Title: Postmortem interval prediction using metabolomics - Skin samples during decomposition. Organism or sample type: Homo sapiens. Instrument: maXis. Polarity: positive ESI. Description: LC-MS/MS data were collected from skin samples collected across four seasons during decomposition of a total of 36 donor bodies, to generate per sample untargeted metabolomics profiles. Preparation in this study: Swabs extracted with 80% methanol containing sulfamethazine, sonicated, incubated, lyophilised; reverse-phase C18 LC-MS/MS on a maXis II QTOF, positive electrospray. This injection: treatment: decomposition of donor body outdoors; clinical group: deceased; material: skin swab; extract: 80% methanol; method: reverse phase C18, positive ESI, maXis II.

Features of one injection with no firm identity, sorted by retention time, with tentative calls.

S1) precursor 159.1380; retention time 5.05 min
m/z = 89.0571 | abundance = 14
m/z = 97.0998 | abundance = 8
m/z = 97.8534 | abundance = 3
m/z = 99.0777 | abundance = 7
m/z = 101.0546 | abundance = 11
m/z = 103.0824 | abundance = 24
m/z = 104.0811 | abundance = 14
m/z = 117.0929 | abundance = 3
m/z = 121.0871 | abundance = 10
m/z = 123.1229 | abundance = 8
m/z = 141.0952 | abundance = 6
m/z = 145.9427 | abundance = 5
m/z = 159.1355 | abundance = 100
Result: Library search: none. Formula: undetermined. Fragments with one fitting formula: 117.0929 C6H13O2+, 97.0998 C7H13+.

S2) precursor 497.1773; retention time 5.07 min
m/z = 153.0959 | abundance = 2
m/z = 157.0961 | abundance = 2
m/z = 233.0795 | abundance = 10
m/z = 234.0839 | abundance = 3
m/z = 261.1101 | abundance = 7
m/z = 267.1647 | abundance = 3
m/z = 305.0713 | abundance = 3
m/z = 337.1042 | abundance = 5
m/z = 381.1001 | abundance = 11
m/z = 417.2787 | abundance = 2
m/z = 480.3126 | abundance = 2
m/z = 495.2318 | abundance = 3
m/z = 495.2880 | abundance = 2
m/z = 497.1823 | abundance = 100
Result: Composition C25H30NaO9+; not identified further. A better scan would help confirm this.

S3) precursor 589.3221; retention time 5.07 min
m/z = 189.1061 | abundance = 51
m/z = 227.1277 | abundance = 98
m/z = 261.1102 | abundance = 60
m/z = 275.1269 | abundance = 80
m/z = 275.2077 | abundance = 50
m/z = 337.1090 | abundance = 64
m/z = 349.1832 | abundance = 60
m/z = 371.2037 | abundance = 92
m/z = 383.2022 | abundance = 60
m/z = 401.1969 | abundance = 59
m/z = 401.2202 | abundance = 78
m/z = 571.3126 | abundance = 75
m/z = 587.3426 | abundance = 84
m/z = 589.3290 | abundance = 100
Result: Composition C29H49O12+; not identified further. A better scan would help confirm this. Some main peaks are unassigned, so the spectrum may be mixed.

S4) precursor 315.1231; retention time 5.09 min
m/z = 95.0730 | abundance = 3
m/z = 95.0848 | abundance = 4
m/z = 105.0345 | abundance = 13 | ion = C7H5O+ benzoyl
m/z = 137.1072 | abundance = 3
m/z = 149.0606 | abundance = 100 | ion = C9H9O2+
m/z = 149.1325 | abundance = 3
m/z = 150.0548 | abundance = 5
m/z = 151.0702 | abundance = 5
m/z = 189.1115 | abundance = 3
m/z = 261.2277 | abundance = 3
m/z = 279.2321 | abundance = 13
m/z = 280.2312 | abundance = 2
m/z = 297.2398 | abundance = 6
m/z = 299.2610 | abundance = 3
Result: [M+H]+ of C18H18O5, probably Diethylene glycol dibenzoate, O=C(OCCOCCOC(=O)c1ccccc1)c1ccccc1. A better scan would help confirm this. Estimated probability 0.83.
Possible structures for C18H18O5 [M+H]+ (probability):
  Diethylene glycol dibenzoate, O=C(OCCOCCOC(=O)c1ccccc1)c1ccccc1, p=83%
  something else, p=17%

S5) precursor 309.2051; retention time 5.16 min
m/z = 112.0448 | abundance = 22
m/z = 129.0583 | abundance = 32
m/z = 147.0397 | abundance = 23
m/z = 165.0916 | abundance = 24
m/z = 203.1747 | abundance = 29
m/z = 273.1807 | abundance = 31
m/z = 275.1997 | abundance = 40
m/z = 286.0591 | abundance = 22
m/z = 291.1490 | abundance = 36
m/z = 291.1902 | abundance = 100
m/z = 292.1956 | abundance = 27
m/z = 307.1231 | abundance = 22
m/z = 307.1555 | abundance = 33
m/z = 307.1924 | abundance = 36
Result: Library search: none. Formula: undetermined.

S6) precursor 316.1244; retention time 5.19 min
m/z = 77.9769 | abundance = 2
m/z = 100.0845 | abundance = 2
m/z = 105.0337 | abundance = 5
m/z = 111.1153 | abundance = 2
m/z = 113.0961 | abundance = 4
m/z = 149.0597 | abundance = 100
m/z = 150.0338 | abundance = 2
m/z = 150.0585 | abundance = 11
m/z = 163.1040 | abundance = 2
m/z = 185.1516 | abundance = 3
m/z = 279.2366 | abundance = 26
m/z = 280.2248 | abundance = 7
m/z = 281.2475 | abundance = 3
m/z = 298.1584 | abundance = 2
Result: Tentatively Diethylene glycol dibenzoate, O=C(OCCOCCOC(=O)c1ccccc1)c1ccccc1 or a related isomer (C18H18O5, [M+H]+). The selected precursor is its M+1 isotope peak. Estimated probability 0.52.

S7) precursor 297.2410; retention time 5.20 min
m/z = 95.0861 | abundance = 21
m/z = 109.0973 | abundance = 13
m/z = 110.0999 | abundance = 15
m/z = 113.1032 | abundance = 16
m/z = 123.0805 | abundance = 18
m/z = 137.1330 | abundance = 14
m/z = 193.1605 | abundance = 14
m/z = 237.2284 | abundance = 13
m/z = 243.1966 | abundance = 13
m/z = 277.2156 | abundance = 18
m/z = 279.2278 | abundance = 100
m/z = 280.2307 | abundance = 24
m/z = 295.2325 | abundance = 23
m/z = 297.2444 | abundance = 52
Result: Best ion formula, uncertain: C18H33O3+.

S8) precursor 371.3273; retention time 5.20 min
m/z = 123.1162 | abundance = 3
m/z = 141.0982 | abundance = 3
m/z = 163.1040 | abundance = 3
m/z = 219.9877 | abundance = 2
m/z = 227.1078 | abundance = 3
m/z = 235.2161 | abundance = 3
m/z = 268.2643 | abundance = 100 | ion = C17H34NO+
m/z = 269.2689 | abundance = 17
m/z = 270.2542 | abundance = 2
m/z = 270.2762 | abundance = 4
m/z = 351.2539 | abundance = 3
m/z = 369.1691 | abundance = 3
m/z = 369.2508 | abundance = 6
m/z = 371.3219 | abundance = 26
Result: Composition C21H43N2O3+; not identified further. A better scan would help confirm this. Estimated probability 0.93.

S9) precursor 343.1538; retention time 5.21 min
m/z = 94.0750 | abundance = 4
m/z = 105.0304 | abundance = 10
m/z = 107.0519 | abundance = 4
m/z = 109.0993 | abundance = 13
m/z = 123.0432 | abundance = 4 | ion = C7H7O2+
m/z = 155.1115 | abundance = 7
m/z = 163.0771 | abundance = 100 | ion = C10H11O2+
m/z = 164.0792 | abundance = 12
m/z = 185.1241 | abundance = 4
m/z = 189.1108 | abundance = 10 | ion = C9H17O4+
m/z = 201.1149 | abundance = 4
m/z = 247.2101 | abundance = 4
m/z = 309.2220 | abundance = 6
m/z = 325.1957 | abundance = 9
Result: [M+H]+ of C20H22O5, probably Di(propylene glycol) dibenzoate, CC(COCC(C)OC(=O)c1ccccc1)OC(=O)c1ccccc1. Estimated probability 0.83.
Possible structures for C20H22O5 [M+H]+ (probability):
  Di(propylene glycol) dibenzoate, CC(COCC(C)OC(=O)c1ccccc1)OC(=O)c1ccccc1, p=83%
  2-(2-benzoyloxypropoxy)propyl benzoate, CC(COC(=O)c1ccccc1)OCC(C)OC(=O)c1ccccc1, p=4%
  something else, p=13%

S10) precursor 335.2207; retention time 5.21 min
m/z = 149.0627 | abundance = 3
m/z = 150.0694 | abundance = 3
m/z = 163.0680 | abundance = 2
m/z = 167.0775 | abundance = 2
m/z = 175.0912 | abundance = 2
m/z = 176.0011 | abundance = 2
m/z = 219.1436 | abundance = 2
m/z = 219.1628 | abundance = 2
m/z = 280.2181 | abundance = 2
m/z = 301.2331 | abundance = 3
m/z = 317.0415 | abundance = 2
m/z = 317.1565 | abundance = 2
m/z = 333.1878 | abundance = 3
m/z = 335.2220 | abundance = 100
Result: Best ion formula, uncertain: C20H31O4+. A better scan would help confirm this.

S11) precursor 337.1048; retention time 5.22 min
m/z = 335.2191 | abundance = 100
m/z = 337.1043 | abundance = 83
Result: Best ion formula, uncertain: C18H18NaO5+. Another ion of the same compound would help confirm this.

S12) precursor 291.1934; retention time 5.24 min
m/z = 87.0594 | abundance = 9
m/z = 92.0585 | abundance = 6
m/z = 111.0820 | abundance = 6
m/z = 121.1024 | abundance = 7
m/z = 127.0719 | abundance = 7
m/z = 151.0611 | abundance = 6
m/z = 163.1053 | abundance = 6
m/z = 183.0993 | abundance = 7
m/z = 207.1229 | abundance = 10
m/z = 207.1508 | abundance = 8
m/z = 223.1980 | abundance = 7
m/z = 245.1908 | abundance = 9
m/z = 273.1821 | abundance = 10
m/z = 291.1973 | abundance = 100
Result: Composition C18H27O3+; not identified further. A better scan would help confirm this.

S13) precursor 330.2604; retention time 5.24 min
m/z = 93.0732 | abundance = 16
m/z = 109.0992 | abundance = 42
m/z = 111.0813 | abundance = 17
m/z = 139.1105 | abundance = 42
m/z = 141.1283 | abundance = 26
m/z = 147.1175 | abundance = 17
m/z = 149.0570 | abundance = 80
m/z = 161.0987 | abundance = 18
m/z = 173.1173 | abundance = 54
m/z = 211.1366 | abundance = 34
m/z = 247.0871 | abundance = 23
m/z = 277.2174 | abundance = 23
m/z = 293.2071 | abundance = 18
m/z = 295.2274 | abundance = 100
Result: Best ion formula, uncertain: C18H36NO4+.

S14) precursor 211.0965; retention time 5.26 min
m/z = 91.0549 | abundance = 6 | ion = C7H7+
m/z = 93.0626 | abundance = 5
m/z = 105.0358 | abundance = 43
m/z = 123.0528 | abundance = 7
m/z = 123.1168 | abundance = 8 | ion = C9H15+ (C2O4 lost)
m/z = 141.1264 | abundance = 3
m/z = 149.0598 | abundance = 100 | ion = C9H9O2+ (C2H6O2 lost)
m/z = 150.0513 | abundance = 23
m/z = 153.0876 | abundance = 6
m/z = 177.0573 | abundance = 8
m/z = 193.0839 | abundance = 6 | ion = C11H13O3+ (H2O lost)
m/z = 194.0485 | abundance = 6
m/z = 211.0942 | abundance = 7 | ion = C11H15O4+ (precursor)
Result: [M+H]+ of C11H14O4, probably 2-(2-Hydroxyethoxy)ethyl benzoate, O=C(OCCOCCO)c1ccccc1. A better scan would help confirm this. Estimated probability 0.76.
Possible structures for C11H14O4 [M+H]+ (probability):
  2-(2-Hydroxyethoxy)ethyl benzoate, O=C(OCCOCCO)c1ccccc1, p=76%
  something else, p=24%

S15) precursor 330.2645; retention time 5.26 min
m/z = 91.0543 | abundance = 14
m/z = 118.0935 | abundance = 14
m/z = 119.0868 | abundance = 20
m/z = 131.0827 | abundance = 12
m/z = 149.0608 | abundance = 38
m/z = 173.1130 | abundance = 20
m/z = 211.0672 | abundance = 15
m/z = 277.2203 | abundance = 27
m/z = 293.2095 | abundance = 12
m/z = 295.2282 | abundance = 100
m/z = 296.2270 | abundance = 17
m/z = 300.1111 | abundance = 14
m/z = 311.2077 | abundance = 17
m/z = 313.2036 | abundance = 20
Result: Best ion formula, uncertain: C18H36NO4+. Some main peaks are unassigned, so the spectrum may be mixed.

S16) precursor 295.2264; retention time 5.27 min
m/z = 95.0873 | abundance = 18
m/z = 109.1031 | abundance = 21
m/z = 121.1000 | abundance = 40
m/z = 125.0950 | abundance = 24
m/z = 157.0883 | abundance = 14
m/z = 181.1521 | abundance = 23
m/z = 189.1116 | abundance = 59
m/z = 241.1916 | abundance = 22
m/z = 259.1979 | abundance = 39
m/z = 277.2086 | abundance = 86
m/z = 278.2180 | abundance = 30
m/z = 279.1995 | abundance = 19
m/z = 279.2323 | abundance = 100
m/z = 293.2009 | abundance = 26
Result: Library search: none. Formula: undetermined. Fragments with one fitting formula: 109.1031 C8H13+, 95.0873 C7H11+.

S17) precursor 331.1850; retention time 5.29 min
m/z = 101.0604 | abundance = 11 | ion = C5H9O2+
m/z = 109.1014 | abundance = 14 | ion = C8H13+
m/z = 113.1019 | abundance = 12
m/z = 145.0901 | abundance = 10
m/z = 149.0609 | abundance = 100 | ion = C9H9O2+
m/z = 150.0602 | abundance = 16
m/z = 218.0466 | abundance = 10
m/z = 222.1186 | abundance = 11
m/z = 226.2522 | abundance = 12
m/z = 233.0515 | abundance = 10
m/z = 267.1878 | abundance = 10
m/z = 295.2305 | abundance = 17
m/z = 329.0917 | abundance = 10
m/z = 331.1879 | abundance = 44 | ion = C18H28NaO4+ (precursor)
Result: Probably FA 18:4;O2, C18H28O4, as [M+Na]+. Another ion of the same compound would help confirm this. Estimated probability 0.73.

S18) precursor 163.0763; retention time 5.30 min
m/z = 105.0326 | abundance = 23 | ion = C7H5O+ (C3H6O lost)
m/z = 108.0721 | abundance = 7
m/z = 163.0762 | abundance = 100 | ion = C10H11O2+ (precursor)
Result: Composition C10H11O2+; not identified further. A better scan would help confirm this. Estimated probability 0.90.
Possible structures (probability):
  Allyl benzoate, C=CCOC(=O)c1ccccc1 as [M+H]+, p=30%
  Benzoylacetone, CC(=O)CC(=O)c1ccccc1 as [M+H]+, p=9%
  3-hydroxypropyl benzoate, O=C(OCCCO)c1ccccc1 as [M+H-H2O]+, p=5%
  something else, p=56%

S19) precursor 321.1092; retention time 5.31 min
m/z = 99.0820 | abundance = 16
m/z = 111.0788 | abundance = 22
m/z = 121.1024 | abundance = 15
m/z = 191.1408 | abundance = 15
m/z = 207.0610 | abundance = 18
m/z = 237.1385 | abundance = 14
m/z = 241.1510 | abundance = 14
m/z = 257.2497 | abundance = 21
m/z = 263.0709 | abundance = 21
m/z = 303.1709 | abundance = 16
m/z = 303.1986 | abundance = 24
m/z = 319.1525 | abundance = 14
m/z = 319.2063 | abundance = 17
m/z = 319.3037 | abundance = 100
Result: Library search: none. Formula: undetermined. Losses from the precursor: SO3 to 241.1510. Fragments with one fitting formula: 121.1024 C9H13+, 99.0820 C6H11O+.

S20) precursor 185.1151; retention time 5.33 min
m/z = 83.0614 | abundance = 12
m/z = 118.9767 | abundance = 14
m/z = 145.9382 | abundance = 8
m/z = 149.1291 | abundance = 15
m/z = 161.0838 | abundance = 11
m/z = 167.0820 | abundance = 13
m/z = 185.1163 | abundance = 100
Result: Best ion formula, uncertain: C10H17O3+. A better scan would help confirm this.

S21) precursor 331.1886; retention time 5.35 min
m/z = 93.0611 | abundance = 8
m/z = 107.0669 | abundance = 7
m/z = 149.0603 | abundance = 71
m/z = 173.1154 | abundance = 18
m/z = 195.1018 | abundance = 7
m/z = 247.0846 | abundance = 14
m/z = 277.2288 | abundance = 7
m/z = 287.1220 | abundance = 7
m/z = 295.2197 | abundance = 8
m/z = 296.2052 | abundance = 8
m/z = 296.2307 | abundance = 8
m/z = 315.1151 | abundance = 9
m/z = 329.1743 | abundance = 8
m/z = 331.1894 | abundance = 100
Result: Best ion formula, uncertain: C20H27O4+. A better scan would help confirm this.

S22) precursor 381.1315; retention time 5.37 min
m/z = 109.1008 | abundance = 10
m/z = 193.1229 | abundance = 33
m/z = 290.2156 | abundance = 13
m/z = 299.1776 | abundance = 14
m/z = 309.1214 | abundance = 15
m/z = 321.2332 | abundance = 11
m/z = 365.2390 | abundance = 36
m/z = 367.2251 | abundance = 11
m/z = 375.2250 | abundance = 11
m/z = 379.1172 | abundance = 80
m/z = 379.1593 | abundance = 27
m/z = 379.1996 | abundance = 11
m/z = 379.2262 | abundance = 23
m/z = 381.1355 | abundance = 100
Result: Best ion formula, uncertain: C20H22NaO6+. Another ion of the same compound would help confirm this.

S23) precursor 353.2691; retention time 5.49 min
m/z = 95.0818 | abundance = 14
m/z = 107.0829 | abundance = 12
m/z = 149.0599 | abundance = 16 | ion = C9H9O2+
m/z = 163.1492 | abundance = 15 | ion = C12H19+
m/z = 187.1380 | abundance = 13
m/z = 233.2216 | abundance = 13
m/z = 243.2150 | abundance = 30
m/z = 261.1890 | abundance = 22
m/z = 261.2208 | abundance = 100 | ion = C18H29O+ (C3H8O3 lost)
m/z = 262.2236 | abundance = 23
m/z = 279.2355 | abundance = 12
m/z = 335.2605 | abundance = 20 | ion = C21H35O3+ (H2O lost)
m/z = 351.0832 | abundance = 12
m/z = 353.2711 | abundance = 83 | ion = C21H37O4+ (precursor)
Result: Ion C21H37O4+, likely [M+H]+ of C21H36O4; structure open. Likely class: Fatty Acyls. Estimated probability 0.78.

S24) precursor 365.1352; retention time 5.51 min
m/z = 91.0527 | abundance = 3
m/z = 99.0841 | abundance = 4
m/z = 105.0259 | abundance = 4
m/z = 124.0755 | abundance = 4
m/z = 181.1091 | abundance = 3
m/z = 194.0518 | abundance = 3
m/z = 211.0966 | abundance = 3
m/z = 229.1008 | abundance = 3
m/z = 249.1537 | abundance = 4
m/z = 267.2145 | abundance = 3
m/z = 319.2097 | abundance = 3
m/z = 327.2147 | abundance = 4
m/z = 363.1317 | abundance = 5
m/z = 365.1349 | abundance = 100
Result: Best ion formula, uncertain: C20H22NaO5+. Another ion of the same compound would help confirm this.

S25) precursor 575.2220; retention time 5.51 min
m/z = 261.1096 | abundance = 38
m/z = 262.1132 | abundance = 6
m/z = 337.1054 | abundance = 100
m/z = 338.1067 | abundance = 27
m/z = 365.1327 | abundance = 5 | ion = C20H22NaO5+
m/z = 573.3527 | abundance = 3
Result: Best ion formula, uncertain: C31H36NaO9+. Estimated probability 0.60.

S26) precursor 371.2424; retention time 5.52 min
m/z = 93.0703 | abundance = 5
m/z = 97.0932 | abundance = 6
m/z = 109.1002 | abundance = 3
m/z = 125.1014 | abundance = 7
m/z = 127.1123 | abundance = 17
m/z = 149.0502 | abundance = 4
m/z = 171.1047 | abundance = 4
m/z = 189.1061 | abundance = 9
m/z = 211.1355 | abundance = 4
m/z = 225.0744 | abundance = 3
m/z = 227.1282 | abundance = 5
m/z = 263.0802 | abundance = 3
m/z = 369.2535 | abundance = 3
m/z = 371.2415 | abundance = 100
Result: Best ion formula, uncertain: C20H35O6+. Another ion of the same compound would help confirm this.

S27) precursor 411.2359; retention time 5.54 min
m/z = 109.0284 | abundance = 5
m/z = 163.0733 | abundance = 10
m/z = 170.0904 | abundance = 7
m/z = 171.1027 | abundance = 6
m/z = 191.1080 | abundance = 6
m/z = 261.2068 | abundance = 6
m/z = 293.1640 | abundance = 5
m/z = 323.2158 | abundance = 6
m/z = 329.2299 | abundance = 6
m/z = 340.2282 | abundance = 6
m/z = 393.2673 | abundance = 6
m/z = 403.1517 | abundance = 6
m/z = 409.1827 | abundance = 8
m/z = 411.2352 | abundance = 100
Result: Composition C20H36NaO7+; not identified further. Another ion of the same compound would help confirm this.

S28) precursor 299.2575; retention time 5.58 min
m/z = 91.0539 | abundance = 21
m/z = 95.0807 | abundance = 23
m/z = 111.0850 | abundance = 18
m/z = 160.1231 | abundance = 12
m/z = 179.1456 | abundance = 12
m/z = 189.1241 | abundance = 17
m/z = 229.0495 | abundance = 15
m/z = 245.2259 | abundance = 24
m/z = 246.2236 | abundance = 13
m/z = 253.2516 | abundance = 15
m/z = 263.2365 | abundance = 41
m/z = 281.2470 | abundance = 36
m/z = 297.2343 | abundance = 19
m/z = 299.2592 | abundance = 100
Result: Composition C18H35O3+; not identified further.

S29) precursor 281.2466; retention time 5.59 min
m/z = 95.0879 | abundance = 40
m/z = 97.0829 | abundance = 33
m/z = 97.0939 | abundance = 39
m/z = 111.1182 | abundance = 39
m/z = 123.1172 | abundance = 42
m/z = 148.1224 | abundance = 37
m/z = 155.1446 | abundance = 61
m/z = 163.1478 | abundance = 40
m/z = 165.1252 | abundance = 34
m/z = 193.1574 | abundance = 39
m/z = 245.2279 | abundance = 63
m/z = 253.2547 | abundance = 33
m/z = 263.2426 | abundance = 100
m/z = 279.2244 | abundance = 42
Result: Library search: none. Formula: undetermined. Losses from the precursor: CO to 253.2547, 2 H2O to 245.2279. Fragments with one fitting formula: 155.1446 C10H19O+, 123.1172 C9H15+, 111.1182 C8H15+.
